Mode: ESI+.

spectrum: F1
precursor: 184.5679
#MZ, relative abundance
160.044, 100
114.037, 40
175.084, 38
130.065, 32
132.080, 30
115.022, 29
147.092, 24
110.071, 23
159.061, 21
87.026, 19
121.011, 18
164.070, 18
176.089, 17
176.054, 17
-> Unknown. tR 3.0 min.

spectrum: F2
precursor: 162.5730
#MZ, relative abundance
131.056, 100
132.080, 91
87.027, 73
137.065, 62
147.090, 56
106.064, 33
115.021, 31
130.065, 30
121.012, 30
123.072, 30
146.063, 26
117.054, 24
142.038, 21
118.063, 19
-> Not annotated. tR 2.7 min.

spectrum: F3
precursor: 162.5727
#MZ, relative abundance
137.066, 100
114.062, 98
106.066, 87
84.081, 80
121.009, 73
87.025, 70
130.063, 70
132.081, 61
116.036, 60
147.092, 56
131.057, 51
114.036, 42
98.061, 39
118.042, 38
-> Not annotated. tR 3.0 min.

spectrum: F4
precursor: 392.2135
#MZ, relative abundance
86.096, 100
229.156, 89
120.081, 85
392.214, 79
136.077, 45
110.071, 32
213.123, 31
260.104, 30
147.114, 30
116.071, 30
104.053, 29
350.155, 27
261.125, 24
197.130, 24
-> Low-mass fragments fit 116.071 C5H10NO2+, 86.096 C5H12N+. tR 2.9 min.

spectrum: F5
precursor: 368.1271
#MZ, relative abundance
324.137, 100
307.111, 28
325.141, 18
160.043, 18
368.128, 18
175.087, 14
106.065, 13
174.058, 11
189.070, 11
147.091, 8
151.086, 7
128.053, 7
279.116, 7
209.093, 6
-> Tentatively CC1(C)SC(C(NC(=O)C(N)c2ccccc2)C(=O)O)NC1C(=O)O or a related isomer (C16H21N3O5S, [M+H]+). Likely class: Carboxylic acids and derivatives. tR 2.5 min.
Annotated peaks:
  106.065 C7H8N+
  128.053 C6H10NS+
  147.091 C9H11N2+
  151.086 C8H11N2O+
  160.043 C6H10NO2S+
  174.058 C7H12NO2S+
  175.087 C10H11N2O+
  209.093 C10H13N2O3+
  279.116 C14H19N2O2S+
  307.111 C15H19N2O3S+
  324.137 C15H22N3O3S+
  368.128 precursor
Possible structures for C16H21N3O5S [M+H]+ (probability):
  CC1(C)SC(C(NC(=O)C(N)c2ccccc2)C(=O)O)NC1C(=O)O (0.51)
  not listed (0.49)

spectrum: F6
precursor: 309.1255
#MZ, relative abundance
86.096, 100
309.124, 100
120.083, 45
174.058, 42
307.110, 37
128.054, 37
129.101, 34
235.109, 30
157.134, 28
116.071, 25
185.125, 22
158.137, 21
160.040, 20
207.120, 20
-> Tentative composition C15H21N2O3S+. tR 2.9 min.
Annotated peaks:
  86.096 C5H12N+
  116.071 C5H10NO2+
  120.083 C5H14NS+
  128.054 C6H10NS+
  129.101 C6H13N2O+
  157.134 C8H17N2O+
  160.040 C9H6NO2+
  174.058 C7H12NO2S+
  207.120 C13H19S+
  309.124 precursor
Possible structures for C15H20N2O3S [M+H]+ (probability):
  benzylpenilloic acid, CC1(C)SC(CNC(=O)Cc2ccccc2)NC1C(=O)O (0.48)
  not listed (0.52)

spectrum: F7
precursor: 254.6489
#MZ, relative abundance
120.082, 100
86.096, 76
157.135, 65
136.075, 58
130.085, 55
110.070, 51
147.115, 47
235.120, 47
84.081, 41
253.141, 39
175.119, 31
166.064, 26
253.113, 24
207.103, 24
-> Unassigned. tR 2.9 min.

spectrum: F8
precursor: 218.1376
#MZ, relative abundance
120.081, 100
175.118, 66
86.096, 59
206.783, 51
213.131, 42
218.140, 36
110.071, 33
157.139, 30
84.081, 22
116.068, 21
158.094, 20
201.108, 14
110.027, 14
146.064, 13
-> Tentative composition C10H20NO4+. Some main peaks are unassigned, so the spectrum may be mixed. tR 3.0 min.

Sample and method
Organism: Mus musculus
Instrument: maXis
Health: NASH, obesity, HCC, ABX
Extract: ethanol-water (9:1)
Time: 11 months
Treatment: high-fat diet
Material: feces
Antibiotics: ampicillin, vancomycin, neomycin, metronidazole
Strain: C57Bl/6
Method: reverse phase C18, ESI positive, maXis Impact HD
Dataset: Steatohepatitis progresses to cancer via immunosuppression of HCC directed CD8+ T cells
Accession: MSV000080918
